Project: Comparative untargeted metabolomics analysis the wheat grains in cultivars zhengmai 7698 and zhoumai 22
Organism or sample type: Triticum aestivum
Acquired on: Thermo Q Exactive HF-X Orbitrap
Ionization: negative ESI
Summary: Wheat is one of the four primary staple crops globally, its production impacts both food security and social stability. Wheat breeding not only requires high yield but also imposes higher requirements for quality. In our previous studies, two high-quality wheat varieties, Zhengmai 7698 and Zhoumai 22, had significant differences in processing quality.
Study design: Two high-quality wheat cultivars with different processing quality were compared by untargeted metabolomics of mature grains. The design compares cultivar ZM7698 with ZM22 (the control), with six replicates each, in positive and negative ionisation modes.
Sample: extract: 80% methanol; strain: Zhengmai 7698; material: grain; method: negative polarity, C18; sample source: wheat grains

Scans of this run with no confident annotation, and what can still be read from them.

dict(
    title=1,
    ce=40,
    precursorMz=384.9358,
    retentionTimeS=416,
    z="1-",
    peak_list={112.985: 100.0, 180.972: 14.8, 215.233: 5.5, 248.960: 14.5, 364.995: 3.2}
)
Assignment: Reads as salt cluster ion (C6O6F9Na2-).

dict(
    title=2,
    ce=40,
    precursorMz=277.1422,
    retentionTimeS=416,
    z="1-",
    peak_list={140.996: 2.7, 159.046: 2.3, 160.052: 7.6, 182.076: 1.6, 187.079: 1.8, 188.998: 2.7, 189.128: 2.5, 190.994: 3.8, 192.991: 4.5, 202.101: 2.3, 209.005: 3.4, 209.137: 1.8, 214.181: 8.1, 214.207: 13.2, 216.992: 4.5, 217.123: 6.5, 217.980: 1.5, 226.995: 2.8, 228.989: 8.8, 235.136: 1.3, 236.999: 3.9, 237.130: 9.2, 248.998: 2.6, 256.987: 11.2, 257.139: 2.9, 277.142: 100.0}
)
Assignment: Tentative composition C16H21O4-.

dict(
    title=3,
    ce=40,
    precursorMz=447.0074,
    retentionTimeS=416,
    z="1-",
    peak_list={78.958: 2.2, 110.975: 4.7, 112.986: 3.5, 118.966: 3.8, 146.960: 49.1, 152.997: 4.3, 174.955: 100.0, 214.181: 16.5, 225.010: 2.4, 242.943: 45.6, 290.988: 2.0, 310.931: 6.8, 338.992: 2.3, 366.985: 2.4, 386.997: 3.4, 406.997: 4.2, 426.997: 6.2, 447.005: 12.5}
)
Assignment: Reads as inorganic or metal-containing ion. The spectrum may be mixed.

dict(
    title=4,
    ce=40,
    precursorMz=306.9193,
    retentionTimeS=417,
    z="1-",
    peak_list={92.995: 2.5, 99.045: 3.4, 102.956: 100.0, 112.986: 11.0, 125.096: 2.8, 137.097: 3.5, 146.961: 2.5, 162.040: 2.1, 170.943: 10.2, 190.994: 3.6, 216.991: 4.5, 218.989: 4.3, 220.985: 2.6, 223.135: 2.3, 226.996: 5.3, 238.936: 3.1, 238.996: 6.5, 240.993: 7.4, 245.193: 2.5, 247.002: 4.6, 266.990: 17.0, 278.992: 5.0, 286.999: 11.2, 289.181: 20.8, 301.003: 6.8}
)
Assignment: Reads as inorganic or metal-containing ion. The spectrum may be mixed.

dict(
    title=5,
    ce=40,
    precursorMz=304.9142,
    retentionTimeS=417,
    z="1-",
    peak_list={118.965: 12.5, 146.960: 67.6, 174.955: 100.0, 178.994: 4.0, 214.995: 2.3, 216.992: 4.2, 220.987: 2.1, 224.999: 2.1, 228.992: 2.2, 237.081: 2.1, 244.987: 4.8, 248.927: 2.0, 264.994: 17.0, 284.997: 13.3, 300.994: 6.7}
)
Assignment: Reads as inorganic or metal-containing ion. The spectrum may be mixed.

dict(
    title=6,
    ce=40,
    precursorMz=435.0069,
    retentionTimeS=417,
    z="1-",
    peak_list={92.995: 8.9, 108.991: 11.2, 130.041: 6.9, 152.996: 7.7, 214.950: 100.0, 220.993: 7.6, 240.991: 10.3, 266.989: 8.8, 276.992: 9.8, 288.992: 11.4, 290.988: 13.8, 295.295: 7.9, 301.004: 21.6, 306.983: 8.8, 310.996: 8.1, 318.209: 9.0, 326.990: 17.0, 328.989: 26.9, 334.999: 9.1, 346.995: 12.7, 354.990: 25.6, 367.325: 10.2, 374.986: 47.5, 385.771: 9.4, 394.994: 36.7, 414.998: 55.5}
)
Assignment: Tentative composition C14H10F7N2O2S2-. A better scan would help confirm this. The spectrum may be mixed.
Peak formulas, by exact mass: m/z 414.998 C14H9F6N2O2S2- loss of HF; m/z 346.995 C12H6F7O2S- loss of C2H4N2S; m/z 306.983 C12H4F5O2S-; m/z 288.992 C12H5F4O2S-; m/z 276.992 C11H5F4O2S-; m/z 240.991 C6H4F7S-; m/z 108.991 C3F3O-; m/z 92.995 C3F3-

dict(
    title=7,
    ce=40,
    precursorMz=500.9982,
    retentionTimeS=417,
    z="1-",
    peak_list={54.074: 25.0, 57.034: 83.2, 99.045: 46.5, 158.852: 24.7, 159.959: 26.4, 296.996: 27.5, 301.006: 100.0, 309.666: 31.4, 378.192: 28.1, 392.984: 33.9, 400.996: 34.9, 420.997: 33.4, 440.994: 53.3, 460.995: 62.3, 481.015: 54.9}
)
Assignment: No annotation. The spectrum may be mixed.

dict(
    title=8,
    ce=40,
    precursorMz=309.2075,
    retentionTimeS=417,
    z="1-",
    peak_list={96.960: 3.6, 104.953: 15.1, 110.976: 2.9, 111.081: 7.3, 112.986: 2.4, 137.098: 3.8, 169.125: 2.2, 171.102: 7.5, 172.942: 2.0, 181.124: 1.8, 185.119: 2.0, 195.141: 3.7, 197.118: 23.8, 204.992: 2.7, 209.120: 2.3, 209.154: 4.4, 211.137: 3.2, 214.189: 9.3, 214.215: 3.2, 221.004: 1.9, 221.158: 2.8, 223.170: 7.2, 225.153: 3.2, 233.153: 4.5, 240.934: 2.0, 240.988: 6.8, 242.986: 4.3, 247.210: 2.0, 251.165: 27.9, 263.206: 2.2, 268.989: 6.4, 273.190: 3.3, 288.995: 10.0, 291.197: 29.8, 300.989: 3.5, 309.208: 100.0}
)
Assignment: Unassigned.

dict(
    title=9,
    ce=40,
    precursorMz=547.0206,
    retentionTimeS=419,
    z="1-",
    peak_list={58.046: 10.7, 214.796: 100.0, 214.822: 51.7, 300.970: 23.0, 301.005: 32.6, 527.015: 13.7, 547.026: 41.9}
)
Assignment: Reads as inorganic or metal-containing ion. The spectrum may be mixed.

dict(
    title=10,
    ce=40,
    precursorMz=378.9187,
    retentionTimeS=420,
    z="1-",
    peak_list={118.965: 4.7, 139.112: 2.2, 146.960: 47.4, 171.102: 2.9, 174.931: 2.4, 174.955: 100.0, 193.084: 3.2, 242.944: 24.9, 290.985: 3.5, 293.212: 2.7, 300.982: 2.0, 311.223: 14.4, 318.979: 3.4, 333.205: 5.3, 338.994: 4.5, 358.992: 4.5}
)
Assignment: Reads as inorganic or metal-containing ion.

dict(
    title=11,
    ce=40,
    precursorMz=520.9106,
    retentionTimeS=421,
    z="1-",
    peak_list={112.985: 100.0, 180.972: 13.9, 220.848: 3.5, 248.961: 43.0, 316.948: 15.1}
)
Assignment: Reads as inorganic or metal-containing ion.

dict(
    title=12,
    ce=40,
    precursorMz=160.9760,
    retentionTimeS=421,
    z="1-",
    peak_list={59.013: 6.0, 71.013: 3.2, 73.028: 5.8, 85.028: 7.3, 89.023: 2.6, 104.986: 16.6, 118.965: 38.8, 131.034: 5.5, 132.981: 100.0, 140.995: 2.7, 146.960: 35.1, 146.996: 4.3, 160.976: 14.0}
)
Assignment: Losses from the precursor: CO to 132.981, C2H2O to 118.965.

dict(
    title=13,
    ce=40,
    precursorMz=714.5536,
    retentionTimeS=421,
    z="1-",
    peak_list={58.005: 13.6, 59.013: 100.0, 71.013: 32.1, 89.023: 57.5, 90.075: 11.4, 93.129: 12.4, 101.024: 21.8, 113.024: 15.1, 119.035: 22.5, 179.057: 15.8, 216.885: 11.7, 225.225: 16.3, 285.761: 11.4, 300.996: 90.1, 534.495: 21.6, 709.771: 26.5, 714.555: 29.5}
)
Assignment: Ion C40H76NO9-, likely [M-H]- of C40H77NO9; structure open.
Peak formulas, by exact mass: m/z 714.555 C40H76NO9- precursor; m/z 179.057 C9H9NO3-•; m/z 119.035 C4H7O4-; m/z 113.024 C5H5O3-; m/z 101.024 C4H5O3-; m/z 89.023 C3H5O3-; m/z 71.013 C3H3O2-; m/z 59.013 C2H3O2-

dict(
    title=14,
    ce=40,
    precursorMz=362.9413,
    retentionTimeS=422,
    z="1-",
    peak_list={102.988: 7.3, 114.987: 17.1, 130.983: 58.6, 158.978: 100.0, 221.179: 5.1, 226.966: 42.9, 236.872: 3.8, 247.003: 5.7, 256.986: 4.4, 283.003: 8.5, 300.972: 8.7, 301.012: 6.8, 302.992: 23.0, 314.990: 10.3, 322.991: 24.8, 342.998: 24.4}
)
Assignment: Reads as inorganic or metal-containing ion. The spectrum may be mixed.

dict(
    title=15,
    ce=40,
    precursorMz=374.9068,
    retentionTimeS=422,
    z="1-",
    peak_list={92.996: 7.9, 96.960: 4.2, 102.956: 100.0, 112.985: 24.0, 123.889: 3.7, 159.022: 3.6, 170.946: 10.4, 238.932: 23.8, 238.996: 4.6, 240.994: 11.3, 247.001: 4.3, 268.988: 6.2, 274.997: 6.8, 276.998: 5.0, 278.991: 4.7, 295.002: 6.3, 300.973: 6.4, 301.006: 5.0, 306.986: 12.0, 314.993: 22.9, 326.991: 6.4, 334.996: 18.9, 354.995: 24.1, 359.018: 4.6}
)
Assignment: Reads as salt cluster ion (C5H5O10ClNa5-). A better scan would help confirm this. The spectrum may be mixed.
